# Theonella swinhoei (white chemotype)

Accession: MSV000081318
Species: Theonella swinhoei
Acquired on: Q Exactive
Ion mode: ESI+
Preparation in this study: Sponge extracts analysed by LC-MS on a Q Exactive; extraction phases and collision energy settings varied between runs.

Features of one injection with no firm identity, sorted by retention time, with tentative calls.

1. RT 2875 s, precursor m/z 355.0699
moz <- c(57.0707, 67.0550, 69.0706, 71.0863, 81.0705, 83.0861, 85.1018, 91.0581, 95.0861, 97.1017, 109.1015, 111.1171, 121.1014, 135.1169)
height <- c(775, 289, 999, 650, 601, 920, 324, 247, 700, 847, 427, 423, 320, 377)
Small ions: 135.1169 C10H15+, 121.1014 C9H13+, 111.1171 C8H15+, 109.1015 C8H13+, 97.1017 C7H13+, 95.0861 C7H11+, 85.1018 C6H13+, 83.0861 C6H11+, 81.0705 C6H9+, 71.0863 C5H11+, 69.0706 C5H9+, 67.0550 C5H7+, 57.0707 C4H9+.

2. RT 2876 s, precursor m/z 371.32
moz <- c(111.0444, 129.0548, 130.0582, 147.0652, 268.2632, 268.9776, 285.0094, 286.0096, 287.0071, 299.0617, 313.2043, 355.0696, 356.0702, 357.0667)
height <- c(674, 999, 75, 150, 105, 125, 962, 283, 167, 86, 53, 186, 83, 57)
Small ions: 129.0548 C6H9O3+, 111.0444 C6H7O2+.

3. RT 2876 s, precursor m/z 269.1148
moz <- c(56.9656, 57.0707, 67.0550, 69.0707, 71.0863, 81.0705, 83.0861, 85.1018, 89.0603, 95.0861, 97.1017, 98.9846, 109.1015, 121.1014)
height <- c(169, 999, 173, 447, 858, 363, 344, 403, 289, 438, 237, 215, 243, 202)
Small ions: 121.1014 C9H13+, 109.1015 C8H13+, 97.1017 C7H13+, 95.0861 C7H11+, 89.0603 C4H9O2+, 85.1018 C6H13+, 83.0861 C6H11+, 81.0705 C6H9+, 71.0863 C5H11+, 69.0707 C5H9+, 67.0550 C5H7+, 57.0707 C4H9+.

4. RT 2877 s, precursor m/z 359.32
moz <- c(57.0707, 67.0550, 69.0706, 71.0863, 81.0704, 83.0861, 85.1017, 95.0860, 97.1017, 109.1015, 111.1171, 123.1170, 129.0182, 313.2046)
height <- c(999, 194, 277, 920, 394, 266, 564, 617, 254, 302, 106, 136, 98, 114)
Small ions: 123.1170 C9H15+, 111.1171 C8H15+, 109.1015 C8H13+, 97.1017 C7H13+, 95.0860 C7H11+, 85.1017 C6H13+, 83.0861 C6H11+, 81.0704 C6H9+, 71.0863 C5H11+, 69.0706 C5H9+, 67.0550 C5H7+, 57.0707 C4H9+.

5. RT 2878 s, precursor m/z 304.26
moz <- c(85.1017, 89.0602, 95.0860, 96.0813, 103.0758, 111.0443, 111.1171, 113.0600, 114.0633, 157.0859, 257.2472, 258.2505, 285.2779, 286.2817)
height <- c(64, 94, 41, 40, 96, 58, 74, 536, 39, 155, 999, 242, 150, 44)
Small ions: 111.1171 C8H15+, 103.0758 C5H11O2+, 89.0602 C4H9O2+, 85.1017 C6H13+.

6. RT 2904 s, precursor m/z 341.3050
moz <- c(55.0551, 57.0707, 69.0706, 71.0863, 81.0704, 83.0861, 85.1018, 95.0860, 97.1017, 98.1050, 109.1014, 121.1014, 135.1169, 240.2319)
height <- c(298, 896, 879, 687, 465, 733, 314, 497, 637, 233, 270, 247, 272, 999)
Small ions: 135.1169 C10H15+, 121.1014 C9H13+, 109.1014 C8H13+, 97.1017 C7H13+, 95.0860 C7H11+, 85.1018 C6H13+, 83.0861 C6H11+, 81.0704 C6H9+, 71.0863 C5H11+, 69.0706 C5H9+, 57.0707 C4H9+, 55.0551 C4H7+.

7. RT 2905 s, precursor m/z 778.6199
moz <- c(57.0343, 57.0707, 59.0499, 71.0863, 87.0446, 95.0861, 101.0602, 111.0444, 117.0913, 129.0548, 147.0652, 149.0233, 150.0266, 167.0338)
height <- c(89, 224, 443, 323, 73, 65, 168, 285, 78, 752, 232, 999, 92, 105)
Small ions: 129.0548 C6H9O3+, 117.0913 C6H13O2+, 111.0444 C6H7O2+, 101.0602 C5H9O2+, 95.0861 C7H11+, 87.0446 C4H7O2+, 71.0863 C5H11+, 59.0499 C3H7O+, 57.0707 C4H9+, 57.0343 C3H5O+.

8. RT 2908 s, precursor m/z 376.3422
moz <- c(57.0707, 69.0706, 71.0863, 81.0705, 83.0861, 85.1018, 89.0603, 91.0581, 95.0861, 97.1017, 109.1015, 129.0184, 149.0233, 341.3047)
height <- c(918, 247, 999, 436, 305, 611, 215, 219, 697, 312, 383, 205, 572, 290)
Small ions: 109.1015 C8H13+, 97.1017 C7H13+, 95.0861 C7H11+, 89.0603 C4H9O2+, 85.1018 C6H13+, 83.0861 C6H11+, 81.0705 C6H9+, 71.0863 C5H11+, 69.0706 C5H9+, 57.0707 C4H9+.

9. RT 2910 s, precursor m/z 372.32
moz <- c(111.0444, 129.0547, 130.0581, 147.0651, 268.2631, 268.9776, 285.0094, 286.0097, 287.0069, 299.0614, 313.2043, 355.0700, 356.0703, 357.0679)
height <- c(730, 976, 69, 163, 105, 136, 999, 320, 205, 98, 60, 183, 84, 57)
Small ions: 129.0547 C6H9O3+, 111.0444 C6H7O2+.

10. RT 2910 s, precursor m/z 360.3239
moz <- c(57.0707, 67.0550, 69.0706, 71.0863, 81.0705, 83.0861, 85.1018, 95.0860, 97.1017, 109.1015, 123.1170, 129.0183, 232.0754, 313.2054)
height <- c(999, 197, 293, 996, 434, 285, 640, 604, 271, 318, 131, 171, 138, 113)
Small ions: 123.1170 C9H15+, 109.1015 C8H13+, 97.1017 C7H13+, 95.0860 C7H11+, 85.1018 C6H13+, 83.0861 C6H11+, 81.0705 C6H9+, 71.0863 C5H11+, 69.0706 C5H9+, 67.0550 C5H7+, 57.0707 C4H9+.

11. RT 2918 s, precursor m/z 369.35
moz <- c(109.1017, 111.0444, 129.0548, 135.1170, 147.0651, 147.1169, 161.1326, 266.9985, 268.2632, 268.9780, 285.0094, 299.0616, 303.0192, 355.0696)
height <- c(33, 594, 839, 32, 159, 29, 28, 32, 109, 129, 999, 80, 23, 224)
Reads as siloxane background ion.

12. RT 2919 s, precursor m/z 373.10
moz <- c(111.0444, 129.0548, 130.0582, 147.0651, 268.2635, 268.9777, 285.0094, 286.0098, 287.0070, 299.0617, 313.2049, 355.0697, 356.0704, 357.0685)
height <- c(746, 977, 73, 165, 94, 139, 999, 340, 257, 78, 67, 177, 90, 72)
Probably not a sample metabolite as such: magnesium adduct ion, MgC18H18N2O4Na+.

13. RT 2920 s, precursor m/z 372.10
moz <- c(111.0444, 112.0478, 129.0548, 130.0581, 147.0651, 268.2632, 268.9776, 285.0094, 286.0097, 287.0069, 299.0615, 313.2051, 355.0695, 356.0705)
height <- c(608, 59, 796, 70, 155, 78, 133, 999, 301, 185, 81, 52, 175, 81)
Small ions: 129.0548 C6H9O3+, 111.0444 C6H7O2+.

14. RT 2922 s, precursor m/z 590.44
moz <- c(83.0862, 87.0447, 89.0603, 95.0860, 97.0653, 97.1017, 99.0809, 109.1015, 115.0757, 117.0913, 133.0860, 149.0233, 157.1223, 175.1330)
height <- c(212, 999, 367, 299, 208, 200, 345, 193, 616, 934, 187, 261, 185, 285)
Small ions: 117.0913 C6H13O2+, 115.0757 C6H11O2+, 109.1015 C8H13+, 99.0809 C6H11O+, 97.1017 C7H13+, 97.0653 C6H9O+, 95.0860 C7H11+, 89.0603 C4H9O2+, 87.0447 C4H7O2+, 83.0862 C6H11+.

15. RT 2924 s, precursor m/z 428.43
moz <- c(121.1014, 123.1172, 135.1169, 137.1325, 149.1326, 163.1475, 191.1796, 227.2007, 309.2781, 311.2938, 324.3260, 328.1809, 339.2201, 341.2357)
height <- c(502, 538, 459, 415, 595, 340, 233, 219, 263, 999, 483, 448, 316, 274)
Small ions: 149.1326 C11H17+, 137.1325 C10H17+, 135.1169 C10H15+, 123.1172 C9H15+, 121.1014 C9H13+.

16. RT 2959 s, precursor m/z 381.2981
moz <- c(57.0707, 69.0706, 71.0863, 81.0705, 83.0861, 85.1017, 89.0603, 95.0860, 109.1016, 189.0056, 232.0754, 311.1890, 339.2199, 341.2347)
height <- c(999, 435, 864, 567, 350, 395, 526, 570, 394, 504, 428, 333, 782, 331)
Small ions: 109.1016 C8H13+, 95.0860 C7H11+, 89.0603 C4H9O2+, 85.1017 C6H13+, 83.0861 C6H11+, 81.0705 C6H9+, 71.0863 C5H11+, 69.0706 C5H9+, 57.0707 C4H9+.

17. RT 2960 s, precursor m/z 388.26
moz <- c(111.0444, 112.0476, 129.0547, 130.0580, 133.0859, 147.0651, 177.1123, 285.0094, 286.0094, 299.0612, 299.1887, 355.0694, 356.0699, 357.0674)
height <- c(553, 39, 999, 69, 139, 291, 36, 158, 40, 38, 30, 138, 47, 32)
Reads as siloxane background ion. This scan alone may not settle the call.

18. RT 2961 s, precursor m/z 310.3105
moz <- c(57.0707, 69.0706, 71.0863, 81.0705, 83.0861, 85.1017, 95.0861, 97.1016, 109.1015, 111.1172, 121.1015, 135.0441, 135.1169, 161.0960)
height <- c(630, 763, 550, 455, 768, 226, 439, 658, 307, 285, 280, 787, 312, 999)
Small ions: 111.1172 C8H15+, 109.1015 C8H13+, 97.1016 C7H13+, 95.0861 C7H11+, 85.1017 C6H13+, 83.0861 C6H11+, 81.0705 C6H9+, 71.0863 C5H11+, 69.0706 C5H9+, 57.0707 C4H9+.

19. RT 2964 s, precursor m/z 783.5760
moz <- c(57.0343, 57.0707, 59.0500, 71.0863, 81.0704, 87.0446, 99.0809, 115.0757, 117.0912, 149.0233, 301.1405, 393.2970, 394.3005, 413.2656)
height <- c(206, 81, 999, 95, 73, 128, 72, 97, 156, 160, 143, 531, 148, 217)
Small ions: 117.0912 C6H13O2+, 115.0757 C6H11O2+, 99.0809 C6H11O+, 87.0446 C4H7O2+, 81.0704 C6H9+, 71.0863 C5H11+, 59.0500 C3H7O+, 57.0707 C4H9+, 57.0343 C3H5O+.

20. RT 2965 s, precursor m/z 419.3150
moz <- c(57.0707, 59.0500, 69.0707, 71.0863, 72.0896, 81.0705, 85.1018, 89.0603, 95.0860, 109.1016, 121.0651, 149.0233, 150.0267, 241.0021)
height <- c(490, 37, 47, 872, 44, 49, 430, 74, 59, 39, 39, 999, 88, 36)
Small ions: 95.0860 C7H11+, 89.0603 C4H9O2+, 85.1018 C6H13+, 71.0863 C5H11+. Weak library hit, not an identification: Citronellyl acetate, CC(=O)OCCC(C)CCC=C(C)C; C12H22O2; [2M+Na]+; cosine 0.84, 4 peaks.

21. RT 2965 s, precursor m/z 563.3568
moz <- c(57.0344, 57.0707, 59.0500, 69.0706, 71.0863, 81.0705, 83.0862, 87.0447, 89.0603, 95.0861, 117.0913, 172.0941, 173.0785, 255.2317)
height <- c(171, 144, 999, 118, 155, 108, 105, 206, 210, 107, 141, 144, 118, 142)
Small ions: 117.0913 C6H13O2+, 95.0861 C7H11+, 89.0603 C4H9O2+, 87.0447 C4H7O2+, 83.0862 C6H11+, 81.0705 C6H9+, 71.0863 C5H11+, 69.0706 C5H9+, 59.0500 C3H7O+.

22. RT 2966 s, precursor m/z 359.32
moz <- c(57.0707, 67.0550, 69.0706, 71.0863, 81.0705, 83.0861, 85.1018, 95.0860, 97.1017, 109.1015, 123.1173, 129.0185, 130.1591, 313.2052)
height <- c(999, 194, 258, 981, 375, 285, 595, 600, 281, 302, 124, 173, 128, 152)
Small ions: 130.1591 C8H20N+, 123.1173 C9H15+, 109.1015 C8H13+, 97.1017 C7H13+, 95.0860 C7H11+, 85.1018 C6H13+, 83.0861 C6H11+, 81.0705 C6H9+, 71.0863 C5H11+, 69.0706 C5H9+, 67.0550 C5H7+.

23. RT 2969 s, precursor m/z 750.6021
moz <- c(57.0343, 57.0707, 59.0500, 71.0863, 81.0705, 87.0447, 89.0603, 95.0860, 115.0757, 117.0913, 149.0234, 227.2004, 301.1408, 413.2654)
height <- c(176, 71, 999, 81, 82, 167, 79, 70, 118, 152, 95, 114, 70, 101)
Small ions: 117.0913 C6H13O2+, 115.0757 C6H11O2+, 95.0860 C7H11+, 89.0603 C4H9O2+, 87.0447 C4H7O2+, 81.0705 C6H9+, 71.0863 C5H11+, 59.0500 C3H7O+, 57.0707 C4H9+, 57.0343 C3H5O+.

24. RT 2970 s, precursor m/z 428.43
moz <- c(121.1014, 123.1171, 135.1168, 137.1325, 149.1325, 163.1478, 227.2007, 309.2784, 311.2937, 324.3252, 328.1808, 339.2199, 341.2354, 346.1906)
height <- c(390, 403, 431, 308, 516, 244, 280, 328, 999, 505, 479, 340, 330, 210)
Small ions: 149.1325 C11H17+, 137.1325 C10H17+, 135.1168 C10H15+, 123.1171 C9H15+, 121.1014 C9H13+.

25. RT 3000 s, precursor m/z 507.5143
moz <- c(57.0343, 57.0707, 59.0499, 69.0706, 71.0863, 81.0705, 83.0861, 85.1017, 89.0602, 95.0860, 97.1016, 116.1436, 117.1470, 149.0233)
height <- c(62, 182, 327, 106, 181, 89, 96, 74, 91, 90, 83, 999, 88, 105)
Small ions: 116.1436 C7H18N+, 97.1016 C7H13+, 95.0860 C7H11+, 89.0602 C4H9O2+, 85.1017 C6H13+, 83.0861 C6H11+, 81.0705 C6H9+, 71.0863 C5H11+, 69.0706 C5H9+, 59.0499 C3H7O+, 57.0707 C4H9+, 57.0343 C3H5O+.

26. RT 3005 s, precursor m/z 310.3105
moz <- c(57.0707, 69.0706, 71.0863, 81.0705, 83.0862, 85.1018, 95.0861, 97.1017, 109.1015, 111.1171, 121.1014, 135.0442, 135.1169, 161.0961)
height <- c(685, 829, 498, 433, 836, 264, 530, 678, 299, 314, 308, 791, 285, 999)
Small ions: 111.1171 C8H15+, 109.1015 C8H13+, 97.1017 C7H13+, 95.0861 C7H11+, 85.1018 C6H13+, 83.0862 C6H11+, 81.0705 C6H9+, 71.0863 C5H11+, 69.0706 C5H9+, 57.0707 C4H9+.

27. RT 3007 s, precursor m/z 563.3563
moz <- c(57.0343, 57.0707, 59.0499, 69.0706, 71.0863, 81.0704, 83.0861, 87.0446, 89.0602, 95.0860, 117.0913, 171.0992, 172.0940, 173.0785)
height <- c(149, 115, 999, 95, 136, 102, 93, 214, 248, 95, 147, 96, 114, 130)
Small ions: 117.0913 C6H13O2+, 95.0860 C7H11+, 89.0602 C4H9O2+, 87.0446 C4H7O2+, 83.0861 C6H11+, 81.0704 C6H9+, 71.0863 C5H11+, 69.0706 C5H9+, 59.0499 C3H7O+, 57.0707 C4H9+, 57.0343 C3H5O+.

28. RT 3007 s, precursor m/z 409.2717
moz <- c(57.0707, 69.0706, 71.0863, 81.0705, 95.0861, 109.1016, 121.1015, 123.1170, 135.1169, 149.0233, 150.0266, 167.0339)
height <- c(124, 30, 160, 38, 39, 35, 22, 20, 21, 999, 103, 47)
Small ions: 71.0863 C5H11+, 57.0707 C4H9+.

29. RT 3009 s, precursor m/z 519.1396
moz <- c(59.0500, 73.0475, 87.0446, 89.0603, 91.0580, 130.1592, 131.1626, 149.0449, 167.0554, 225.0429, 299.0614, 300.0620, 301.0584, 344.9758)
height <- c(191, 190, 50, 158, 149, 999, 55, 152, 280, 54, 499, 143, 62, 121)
Reads as siloxane background ion. This scan alone may not settle the call.
